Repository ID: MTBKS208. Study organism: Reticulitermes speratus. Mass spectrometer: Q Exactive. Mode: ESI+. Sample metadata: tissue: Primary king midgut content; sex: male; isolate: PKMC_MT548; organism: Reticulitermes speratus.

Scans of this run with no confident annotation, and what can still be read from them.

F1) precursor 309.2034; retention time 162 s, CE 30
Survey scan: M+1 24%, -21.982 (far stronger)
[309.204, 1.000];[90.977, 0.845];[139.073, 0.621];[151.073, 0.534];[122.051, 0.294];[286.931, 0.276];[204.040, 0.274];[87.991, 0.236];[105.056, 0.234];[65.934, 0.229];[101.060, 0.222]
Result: Composition C16H30NaO4+; not identified further. This ion alone may not settle the call.

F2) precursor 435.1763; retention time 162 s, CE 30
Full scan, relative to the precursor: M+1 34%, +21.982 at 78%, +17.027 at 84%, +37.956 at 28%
[93.055, 1.000] (C3H9O3+);[75.045, 0.966] (C3H7O2+);[132.045, 0.582] (C8H6NO+);[57.034, 0.486] (C3H5O+);[106.066, 0.290] (C7H8N+);[90.977, 0.222];[330.863, 0.168];[243.143, 0.158];[150.055, 0.149] (C8H8NO2+);[334.275, 0.145];[207.264, 0.137];[186.841, 0.126]
Result: Ion formula probably C21H27N2O8+.
Chance of each structure for C21H26N2O8 [M+H]+: O=C(Nc1ccc(Cc2ccc(NC(=O)OCC(O)CO)cc2)cc1)OCC(O)CO (in silico), p=0.18 | none of these, p=0.82

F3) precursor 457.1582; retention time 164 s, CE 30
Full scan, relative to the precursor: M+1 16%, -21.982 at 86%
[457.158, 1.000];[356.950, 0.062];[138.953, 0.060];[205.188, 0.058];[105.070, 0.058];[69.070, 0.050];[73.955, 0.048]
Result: Composition C21H26N2NaO8+; not identified further. This ion alone may not settle the call.

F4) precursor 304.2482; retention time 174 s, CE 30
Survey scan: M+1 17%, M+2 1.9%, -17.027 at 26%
[111.117, 1.000] (C8H15+ (C8H19NO4 lost));[69.071, 0.287] (C5H9+);[112.121, 0.080];[199.169, 0.066] (C12H23O2+ (C4H11NO2 lost))
Result: [M+NH4]+ of C16H30O4, probably 2,2,4-Trimethyl-1,3-pentadienol diisobutyrate, CC(C)C(=O)OCC(C)(C)C(OC(=O)C(C)C)C(C)C. Class: Carboxylic acids and derivatives.
Chance of each structure for C16H30O4 [M+NH4]+: 2,2,4-Trimethyl-1,3-pentadienol diisobutyrate, CC(C)C(=O)OCC(C)(C)C(OC(=O)C(C)C)C(C)C, p=0.87 | (3-butanoyloxy-2,2,4-trimethylpentyl) butanoate, CCCC(=O)OCC(C)(C)C(OC(=O)CCC)C(C)C, p=0.04 | none of these, p=0.09

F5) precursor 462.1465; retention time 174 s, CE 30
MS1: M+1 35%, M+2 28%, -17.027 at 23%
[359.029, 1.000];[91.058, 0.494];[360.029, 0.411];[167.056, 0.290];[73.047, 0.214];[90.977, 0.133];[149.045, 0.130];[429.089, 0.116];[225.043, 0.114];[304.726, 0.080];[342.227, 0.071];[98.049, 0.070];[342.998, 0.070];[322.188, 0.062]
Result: Reads as siloxane background ion.

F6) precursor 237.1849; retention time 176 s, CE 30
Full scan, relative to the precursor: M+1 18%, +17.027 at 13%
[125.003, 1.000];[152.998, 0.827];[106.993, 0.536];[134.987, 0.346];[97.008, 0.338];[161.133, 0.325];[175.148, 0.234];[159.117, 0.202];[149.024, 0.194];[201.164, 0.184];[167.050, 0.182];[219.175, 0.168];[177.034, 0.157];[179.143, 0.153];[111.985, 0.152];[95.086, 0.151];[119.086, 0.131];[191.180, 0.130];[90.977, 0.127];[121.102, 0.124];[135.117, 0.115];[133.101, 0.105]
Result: Ion formula probably C15H25O2+. This spectrum alone may not be enough to confirm it. Some main peaks are unassigned, so the spectrum may be mixed.

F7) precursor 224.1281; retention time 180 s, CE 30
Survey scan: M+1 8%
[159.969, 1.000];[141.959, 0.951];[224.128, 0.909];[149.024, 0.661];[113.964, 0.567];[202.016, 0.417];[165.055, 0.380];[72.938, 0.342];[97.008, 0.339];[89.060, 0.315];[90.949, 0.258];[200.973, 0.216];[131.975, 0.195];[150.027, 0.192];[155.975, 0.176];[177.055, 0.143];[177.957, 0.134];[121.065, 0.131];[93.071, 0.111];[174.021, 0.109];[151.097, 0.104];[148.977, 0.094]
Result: Ion formula probably C12H18NO3+. This spectrum alone may not be enough to confirm it. Some main peaks are unassigned, so the spectrum may be mixed.

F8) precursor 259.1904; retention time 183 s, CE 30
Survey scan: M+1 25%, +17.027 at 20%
[129.055, 1.000] (C6H9O3+ (C8H18O lost));[174.985, 0.846];[101.060, 0.558] (C5H9O2+ (C9H18O2 lost));[147.065, 0.528] (C6H11O4+ (C8H16 lost));[111.045, 0.517] (C6H7O2+ (C8H20O2 lost));[57.071, 0.273] (C4H9+);[217.032, 0.217];[171.102, 0.169] (C9H15O3+ (C5H12O lost));[185.118, 0.143] (C10H17O3+ (C4H10O lost));[184.970, 0.081];[175.984, 0.074];[130.059, 0.072];[113.060, 0.071] (C6H9O2+ (C8H18O2 lost));[156.975, 0.067];[208.955, 0.063];[84.081, 0.058];[139.964, 0.056];[180.808, 0.049];[95.086, 0.044] (C7H11+ (C7H16O4 lost));[98.985, 0.044];[105.977, 0.044];[55.055, 0.039]
Result: [M+H]+ of C14H26O4; best candidate, uncertain: dibutyladipate, CCCCOC(=O)CCCCC(=O)OCCCC. Class: Fatty Acyls.
Chance of each structure for C14H26O4 [M+H]+: dibutyladipate, CCCCOC(=O)CCCCC(=O)OCCCC, p=0.54 | Diisobutyl adipate, CC(C)COC(=O)CCCCC(=O)OCC(C)C, p=0.19 | none of these, p=0.27
